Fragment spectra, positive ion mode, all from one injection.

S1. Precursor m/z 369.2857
55.0547	4	C4H7+
67.0545	4	C5H7+
69.0701	3	C5H9+
70.0654	13	C4H8N+
71.0494	3	C4H7O+
71.0607	4	C3H7N2+
79.0543	3	C6H7+
81.0701	5	C6H9+
83.0856	6	C6H11+
93.0698	4	C7H9+
95.0855	4	C7H11+
97.1012	12	C7H13+
101.0597	4	C5H9O2+
107.0856	7	C8H11+
111.0805	2	C7H11O+
115.0865	21	C5H11N2O+
116.0706	13	C5H10NO2+
121.1010	3	C9H13+
125.0961	17	C8H13O+
135.0804	2	C9H11O+
153.0909	7	C9H13O2+
158.0923	3	C6H12N3O2+
171.1012	3	C9H15O3+
172.1079	8	C7H14N3O2+
189.1120	14
203.1504	10	C8H19N4O2+
235.1691	4	C15H23O2+
278.1895	2
281.2217	6	C16H29N2O2+ loss of C3H8N2O
282.2055	18	C16H28NO3+ loss of C3H9N3
299.2315	3	C16H31N2O3+ loss of C3H6N2
324.1952	5
334.1797	8
338.2433	3	C18H32N3O3+ loss of CH5N
352.1903	9
369.2859	100	precursor
Result: Likely the lipid FA 13:1 amide of arginine (C19H36N4O3, [M+H]+). (p = 0.75). Eluted at 3.0 min.

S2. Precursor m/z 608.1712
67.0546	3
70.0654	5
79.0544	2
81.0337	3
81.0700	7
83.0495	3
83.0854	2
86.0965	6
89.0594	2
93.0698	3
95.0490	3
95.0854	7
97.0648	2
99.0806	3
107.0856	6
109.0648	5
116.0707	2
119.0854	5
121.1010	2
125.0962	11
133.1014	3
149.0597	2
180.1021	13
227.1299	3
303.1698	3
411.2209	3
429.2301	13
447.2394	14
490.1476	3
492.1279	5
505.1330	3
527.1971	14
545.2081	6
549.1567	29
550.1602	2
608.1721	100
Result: By mass alone: 133.1014 C10H13+, 125.0962 C8H13O+, 121.1010 C9H13+, 119.0854 C9H11+, 116.0707 C5H10NO2+, 109.0648 C7H9O+, 107.0856 C8H11+, 99.0806 C6H11O+, 97.0648 C6H9O+, 95.0854 C7H11+, 95.0490 C6H7O+, 93.0698 C7H9+, 89.0594 C4H9O2+, 86.0965 C5H12N+, 83.0854 C6H11+, 83.0495 C5H7O+, 81.0700 C6H9+, 81.0337 C5H5O+, 79.0544 C6H7+, 70.0654 C4H8N+, 67.0546 C5H7+. Eluted at 3.0 min.

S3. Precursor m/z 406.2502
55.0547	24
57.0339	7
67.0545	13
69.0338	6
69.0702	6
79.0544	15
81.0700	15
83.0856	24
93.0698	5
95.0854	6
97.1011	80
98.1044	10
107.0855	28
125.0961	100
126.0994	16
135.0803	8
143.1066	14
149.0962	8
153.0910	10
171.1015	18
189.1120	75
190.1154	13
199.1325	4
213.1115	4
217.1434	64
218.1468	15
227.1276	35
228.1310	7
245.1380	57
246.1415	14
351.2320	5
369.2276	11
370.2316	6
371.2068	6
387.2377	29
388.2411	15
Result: Neutral losses: H2O to 388.2411. By mass alone: 171.1015 C9H15O3+, 149.0962 C10H13O+, 143.1066 C8H15O2+, 135.0803 C9H11O+, 125.0961 C8H13O+, 107.0855 C8H11+, 97.1011 C7H13+, 95.0854 C7H11+, 83.0856 C6H11+, 81.0700 C6H9+, 79.0544 C6H7+, 69.0702 C5H9+, 69.0338 C4H5O+, 67.0545 C5H7+, 57.0339 C3H5O+, 55.0547 C4H7+. Eluted at 3.1 min.

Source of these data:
Source given for the study: environmental samples
Mass spectrometer: Q Exactive
Preparation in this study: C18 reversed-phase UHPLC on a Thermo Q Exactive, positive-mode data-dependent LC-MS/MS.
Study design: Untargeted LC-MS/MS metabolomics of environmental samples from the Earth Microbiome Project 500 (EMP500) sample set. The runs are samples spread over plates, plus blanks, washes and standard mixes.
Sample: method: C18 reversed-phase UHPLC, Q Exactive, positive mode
Project: EMP 500 Metabolomics
Keywords: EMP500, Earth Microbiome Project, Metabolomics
